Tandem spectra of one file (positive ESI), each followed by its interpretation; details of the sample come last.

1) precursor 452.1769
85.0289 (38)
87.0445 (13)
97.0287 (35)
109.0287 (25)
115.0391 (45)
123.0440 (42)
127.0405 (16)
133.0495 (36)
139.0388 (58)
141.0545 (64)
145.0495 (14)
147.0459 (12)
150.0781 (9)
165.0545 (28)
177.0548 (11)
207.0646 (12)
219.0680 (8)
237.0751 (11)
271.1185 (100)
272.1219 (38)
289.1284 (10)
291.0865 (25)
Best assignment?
Tentatively COc1cc(OC2OC(COC3OCC(O)(CO)C3O)C(O)C(O)C2O)ccc1O or a related isomer (C18H26O12, [M+NH4]+). Confidence 0.51. Retention time: 0.6 min.
Annotated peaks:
  m/z 291.0865 C15H15O6+
  m/z 289.1284 C13H21O7+
  m/z 271.1185 C13H19O6+
  m/z 237.0751 C12H13O5+
  m/z 207.0646 C11H11O4+
  m/z 177.0548 C10H9O3+
  m/z 165.0545 C9H9O3+
  m/z 145.0495 C6H9O4+
  m/z 141.0545 C7H9O3+
  m/z 139.0388 C7H7O3+
  m/z 133.0495 C5H9O4+
  m/z 123.0440 C7H7O2+
  m/z 115.0391 C5H7O3+
  m/z 109.0287 C6H5O2+
  m/z 97.0287 C5H5O2+
  m/z 87.0445 C4H7O2+
  m/z 85.0289 C4H5O2+

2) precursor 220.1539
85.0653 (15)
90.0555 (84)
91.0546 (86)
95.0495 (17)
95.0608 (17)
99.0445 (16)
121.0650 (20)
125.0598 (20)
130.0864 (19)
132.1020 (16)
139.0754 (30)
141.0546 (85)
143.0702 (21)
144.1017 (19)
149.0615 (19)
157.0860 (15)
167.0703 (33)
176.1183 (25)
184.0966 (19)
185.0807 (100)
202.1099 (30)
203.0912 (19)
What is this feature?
Tentative composition C10H22NO4+. A better scan would help confirm this. Confidence 0.76. Retention time: 0.6 min.
Annotated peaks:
  m/z 157.0860 C8H13O3+ loss of C2H9NO
  m/z 143.0702 C7H11O3+ loss of C3H11NO
  m/z 139.0754 C8H11O2+ loss of C2H11NO2
  m/z 125.0598 C7H9O2+ loss of C3H13NO2
  m/z 121.0650 C8H9O+ loss of C2H13NO3
  m/z 99.0445 C5H7O2+
  m/z 95.0495 C6H7O+
  m/z 91.0546 C7H7+
  m/z 85.0653 C5H9O+

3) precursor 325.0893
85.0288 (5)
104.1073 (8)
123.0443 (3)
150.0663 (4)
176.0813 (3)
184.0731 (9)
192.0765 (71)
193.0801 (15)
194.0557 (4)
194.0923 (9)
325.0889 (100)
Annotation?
Tentative composition C13H18NaO8+. Confidence 0.85. Retention time: 0.6 min.
Annotated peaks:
  m/z 325.0889 C13H18NaO8+ precursor
  m/z 184.0731 C9H12O4+•
  m/z 123.0443 C7H7O2+
  m/z 85.0288 C4H5O2+

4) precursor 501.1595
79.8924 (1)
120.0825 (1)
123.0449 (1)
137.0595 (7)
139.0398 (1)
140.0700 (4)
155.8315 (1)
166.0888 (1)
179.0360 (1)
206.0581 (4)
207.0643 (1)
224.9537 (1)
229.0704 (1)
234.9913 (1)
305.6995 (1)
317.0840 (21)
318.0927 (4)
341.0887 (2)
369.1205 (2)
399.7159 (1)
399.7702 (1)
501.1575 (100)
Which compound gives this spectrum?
Tentatively COc1cc(OC)c(OC2OC(COC3OCC(O)(CO)C3O)C(O)C(O)C2O)c(OC)c1 or a related isomer (C20H30O13, [M+Na]+). Class: Organooxygen compounds. Confidence 0.50. Retention time: 0.6 min.
Annotated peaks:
  m/z 501.1575 C20H30NaO13+ precursor
  m/z 317.0840 C11H18NaO9+
  m/z 229.0704 C10H13O6+
  m/z 206.0581 C11H10O4+•
  m/z 139.0398 C7H7O3+
  m/z 137.0595 C8H9O2+
  m/z 123.0449 C7H7O2+

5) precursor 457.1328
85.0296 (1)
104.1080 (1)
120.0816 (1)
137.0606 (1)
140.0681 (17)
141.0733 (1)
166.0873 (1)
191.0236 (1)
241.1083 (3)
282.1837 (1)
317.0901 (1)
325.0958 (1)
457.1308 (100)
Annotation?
Tentative composition C18H26NaO12+. Another ion of the same compound would help confirm this. Retention time: 0.6 min.

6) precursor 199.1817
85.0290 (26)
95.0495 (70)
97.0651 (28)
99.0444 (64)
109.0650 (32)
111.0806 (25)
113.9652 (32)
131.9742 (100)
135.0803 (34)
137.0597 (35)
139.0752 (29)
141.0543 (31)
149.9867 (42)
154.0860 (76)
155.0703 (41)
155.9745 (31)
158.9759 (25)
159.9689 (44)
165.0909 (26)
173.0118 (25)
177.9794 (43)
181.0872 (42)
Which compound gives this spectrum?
Likely inorganic or metal-containing ion. A better scan would help confirm this. Confidence 0.78. Retention time: 0.5 min.

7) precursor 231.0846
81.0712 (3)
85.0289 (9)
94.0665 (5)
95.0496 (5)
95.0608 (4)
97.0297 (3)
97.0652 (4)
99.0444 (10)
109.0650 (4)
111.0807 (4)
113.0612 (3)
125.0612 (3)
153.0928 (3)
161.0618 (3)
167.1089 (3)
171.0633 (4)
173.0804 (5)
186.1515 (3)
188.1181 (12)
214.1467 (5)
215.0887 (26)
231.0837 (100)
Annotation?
Tentative composition C8H16NaO6+. Another ion of the same compound would help confirm this. Retention time: 0.5 min.

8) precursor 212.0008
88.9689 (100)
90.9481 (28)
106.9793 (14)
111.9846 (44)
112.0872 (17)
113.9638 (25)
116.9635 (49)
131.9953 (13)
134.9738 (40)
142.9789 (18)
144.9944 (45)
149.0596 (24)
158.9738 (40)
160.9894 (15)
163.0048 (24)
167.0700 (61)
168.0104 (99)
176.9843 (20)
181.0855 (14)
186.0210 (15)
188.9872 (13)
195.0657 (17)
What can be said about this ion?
Likely iron adduct ion: FeC7H10NO3+. Confidence 0.93. Retention time: 0.6 min.

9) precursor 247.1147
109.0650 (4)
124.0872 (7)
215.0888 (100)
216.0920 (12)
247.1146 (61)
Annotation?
Tentative composition C9H20NaO6+. A better scan would help confirm this. Confidence 0.75. Retention time: 0.6 min.
Annotated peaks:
  m/z 247.1146 C9H20NaO6+ precursor
  m/z 215.0888 C8H16NaO5+ loss of CH4O
  m/z 109.0650 C7H9O+

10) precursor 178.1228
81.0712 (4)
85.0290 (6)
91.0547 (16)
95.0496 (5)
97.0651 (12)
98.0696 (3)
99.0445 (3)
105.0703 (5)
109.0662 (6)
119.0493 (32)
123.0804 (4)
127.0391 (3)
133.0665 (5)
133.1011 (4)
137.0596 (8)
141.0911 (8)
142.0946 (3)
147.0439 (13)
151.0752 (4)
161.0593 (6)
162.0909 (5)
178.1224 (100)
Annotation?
Tentative composition C11H16NO+. Confidence 0.81. Retention time: 0.6 min.
Annotated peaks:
  m/z 178.1224 C11H16NO+ precursor
  m/z 162.0909 C10H12NO+ loss of CH4
  m/z 133.1011 C10H13+ loss of CH3NO
  m/z 119.0493 C8H7O+ loss of C3H9N
  m/z 105.0703 C8H9+ loss of C3H7NO
  m/z 97.0651 C6H9O+ loss of C5H7N
  m/z 95.0496 C6H7O+ loss of C5H9N
  m/z 91.0547 C7H7+ loss of C4H9NO

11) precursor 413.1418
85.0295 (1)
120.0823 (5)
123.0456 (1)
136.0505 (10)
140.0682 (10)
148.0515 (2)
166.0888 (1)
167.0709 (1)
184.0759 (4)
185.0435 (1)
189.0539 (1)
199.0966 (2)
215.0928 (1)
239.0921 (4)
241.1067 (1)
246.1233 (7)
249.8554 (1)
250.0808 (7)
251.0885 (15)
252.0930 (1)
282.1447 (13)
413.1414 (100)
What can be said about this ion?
Losses from the precursor: C6H10O5 to 251.0885. Small ions: 167.0709 C9H11O3+. Retention time: 0.6 min.

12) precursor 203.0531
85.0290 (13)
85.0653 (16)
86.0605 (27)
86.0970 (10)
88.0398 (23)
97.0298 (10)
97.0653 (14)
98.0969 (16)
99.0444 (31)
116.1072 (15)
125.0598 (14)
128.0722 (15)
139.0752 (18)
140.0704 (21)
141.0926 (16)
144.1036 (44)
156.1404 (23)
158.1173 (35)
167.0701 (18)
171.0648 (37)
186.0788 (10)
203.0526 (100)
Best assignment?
Tentative composition C7H8N4NaO2+. Another ion of the same compound would help confirm this. Retention time: 0.5 min.

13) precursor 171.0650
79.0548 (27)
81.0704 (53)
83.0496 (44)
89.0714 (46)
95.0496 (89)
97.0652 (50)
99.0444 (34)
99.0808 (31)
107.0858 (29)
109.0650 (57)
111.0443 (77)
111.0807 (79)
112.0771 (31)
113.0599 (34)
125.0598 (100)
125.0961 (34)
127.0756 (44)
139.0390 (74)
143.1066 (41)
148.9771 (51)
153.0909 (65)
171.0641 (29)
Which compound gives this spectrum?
C8H11O4+; most likely C8H10O4 as [M+H]+. No structure assigned. Confidence 0.79. Retention time: 0.5 min.
Annotated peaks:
  m/z 171.0641 C8H11O4+ precursor
  m/z 139.0390 C7H7O3+ loss of CH4O
  m/z 127.0756 C7H11O2+ loss of CO2
  m/z 125.0598 C7H9O2+ loss of CH2O2
  m/z 113.0599 C6H9O2+ loss of C2H2O2
  m/z 111.0443 C6H7O2+ loss of C2H4O2
  m/z 109.0650 C7H9O+ loss of CH2O3
  m/z 99.0808 C6H11O+ loss of C2O3
  m/z 99.0444 C5H7O2+ loss of C3H4O2
  m/z 97.0652 C6H9O+ loss of C2H2O3
  m/z 95.0496 C6H7O+ loss of C2H4O3
  m/z 83.0496 C5H7O+ loss of C3H4O3
  m/z 81.0704 C6H9+ loss of C2H2O4
  m/z 79.0548 C6H7+ loss of C2H4O4

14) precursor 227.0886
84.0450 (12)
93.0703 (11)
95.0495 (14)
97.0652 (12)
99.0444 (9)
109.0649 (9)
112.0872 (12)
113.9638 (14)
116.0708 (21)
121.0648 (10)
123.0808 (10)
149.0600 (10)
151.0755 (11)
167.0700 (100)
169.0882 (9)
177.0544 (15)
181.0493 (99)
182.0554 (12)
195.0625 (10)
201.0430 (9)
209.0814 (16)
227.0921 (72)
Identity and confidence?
Losses from the precursor: CH4O to 195.0625. Small ions: 99.0444 C5H7O2+, 97.0652 C6H9O+. Retention time: 0.6 min.

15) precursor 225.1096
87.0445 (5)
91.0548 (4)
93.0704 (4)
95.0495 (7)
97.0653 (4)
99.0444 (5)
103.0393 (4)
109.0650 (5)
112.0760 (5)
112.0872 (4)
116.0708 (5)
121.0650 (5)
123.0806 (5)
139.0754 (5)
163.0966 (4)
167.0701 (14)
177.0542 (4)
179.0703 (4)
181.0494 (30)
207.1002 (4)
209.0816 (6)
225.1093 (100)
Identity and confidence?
C10H18NaO4+; most likely C10H18O4 as [M+Na]+. No structure assigned. Retention time: 0.6 min.

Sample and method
Listed for the study as a whole: Homo sapiens, environmental samples
Acquired on: Orbitrap (Q-Exactive)
Preparation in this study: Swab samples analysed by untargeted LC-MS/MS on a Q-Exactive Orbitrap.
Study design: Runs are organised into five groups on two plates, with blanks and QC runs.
Material: swab
